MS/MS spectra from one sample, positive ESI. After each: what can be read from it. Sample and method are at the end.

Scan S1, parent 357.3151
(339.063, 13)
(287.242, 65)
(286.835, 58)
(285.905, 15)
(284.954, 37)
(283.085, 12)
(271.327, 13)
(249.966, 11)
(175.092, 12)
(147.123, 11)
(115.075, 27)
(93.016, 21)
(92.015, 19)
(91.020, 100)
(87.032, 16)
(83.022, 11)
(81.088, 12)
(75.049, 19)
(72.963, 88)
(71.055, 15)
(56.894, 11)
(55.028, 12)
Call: Unassigned. Observed at 58.7 min.

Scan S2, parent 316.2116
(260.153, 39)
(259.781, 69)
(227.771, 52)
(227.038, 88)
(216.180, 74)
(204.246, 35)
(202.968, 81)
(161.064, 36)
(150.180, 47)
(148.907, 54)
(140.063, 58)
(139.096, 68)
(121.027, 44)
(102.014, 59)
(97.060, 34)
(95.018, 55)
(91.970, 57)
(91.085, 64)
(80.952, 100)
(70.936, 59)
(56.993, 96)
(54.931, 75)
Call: Unassigned. Observed at 58.7 min.

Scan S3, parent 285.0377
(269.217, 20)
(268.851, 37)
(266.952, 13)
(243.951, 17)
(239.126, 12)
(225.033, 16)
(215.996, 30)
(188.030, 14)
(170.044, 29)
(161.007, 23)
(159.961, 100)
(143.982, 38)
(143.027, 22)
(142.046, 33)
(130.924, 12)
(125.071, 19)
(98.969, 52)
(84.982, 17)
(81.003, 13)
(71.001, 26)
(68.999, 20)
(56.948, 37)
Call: No annotation. Observed at 58.8 min.

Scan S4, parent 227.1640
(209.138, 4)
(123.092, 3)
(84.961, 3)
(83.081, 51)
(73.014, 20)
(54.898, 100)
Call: Ion formula C13H23O3+; adduct and structure open. This scan alone may not settle the call. Much of the strong signal is not assigned to this ion. Observed at 58.7 min.

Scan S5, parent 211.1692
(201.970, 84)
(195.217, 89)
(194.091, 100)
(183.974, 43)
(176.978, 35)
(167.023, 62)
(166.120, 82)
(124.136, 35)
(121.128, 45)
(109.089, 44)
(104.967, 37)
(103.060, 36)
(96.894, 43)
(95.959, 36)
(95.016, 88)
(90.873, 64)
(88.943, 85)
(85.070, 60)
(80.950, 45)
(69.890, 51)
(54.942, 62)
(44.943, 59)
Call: Ion formula probably C13H23O2+. Much of the strong signal is not assigned to this ion. Observed at 58.7 min.

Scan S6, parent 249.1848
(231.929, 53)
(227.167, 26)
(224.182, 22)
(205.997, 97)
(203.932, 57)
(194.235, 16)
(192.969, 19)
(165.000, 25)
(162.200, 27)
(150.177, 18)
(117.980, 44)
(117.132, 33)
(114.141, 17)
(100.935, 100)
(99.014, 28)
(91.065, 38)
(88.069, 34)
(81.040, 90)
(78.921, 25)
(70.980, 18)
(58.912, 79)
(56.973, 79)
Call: Ion formula probably C16H25O2+. This scan alone may not settle the call. Much of the strong signal is not assigned to this ion. Observed at 58.7 min.

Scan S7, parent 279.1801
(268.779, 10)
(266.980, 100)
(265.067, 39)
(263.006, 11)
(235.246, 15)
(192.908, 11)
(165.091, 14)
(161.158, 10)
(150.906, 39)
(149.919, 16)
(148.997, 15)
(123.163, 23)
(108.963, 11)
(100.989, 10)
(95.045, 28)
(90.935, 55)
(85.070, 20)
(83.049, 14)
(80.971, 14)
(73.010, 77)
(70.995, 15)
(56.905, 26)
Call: No confident match or formula. Observed at 58.7 min.

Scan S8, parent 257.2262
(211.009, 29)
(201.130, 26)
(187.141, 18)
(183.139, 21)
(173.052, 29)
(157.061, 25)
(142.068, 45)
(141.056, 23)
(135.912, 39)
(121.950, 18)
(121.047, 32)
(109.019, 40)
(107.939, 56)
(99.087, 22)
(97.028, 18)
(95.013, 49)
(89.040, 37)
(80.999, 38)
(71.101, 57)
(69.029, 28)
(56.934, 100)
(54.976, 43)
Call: No confident match or formula. Observed at 58.7 min.

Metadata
Species: Homo sapiens
MS platform: Orbitrap Eclipse
Study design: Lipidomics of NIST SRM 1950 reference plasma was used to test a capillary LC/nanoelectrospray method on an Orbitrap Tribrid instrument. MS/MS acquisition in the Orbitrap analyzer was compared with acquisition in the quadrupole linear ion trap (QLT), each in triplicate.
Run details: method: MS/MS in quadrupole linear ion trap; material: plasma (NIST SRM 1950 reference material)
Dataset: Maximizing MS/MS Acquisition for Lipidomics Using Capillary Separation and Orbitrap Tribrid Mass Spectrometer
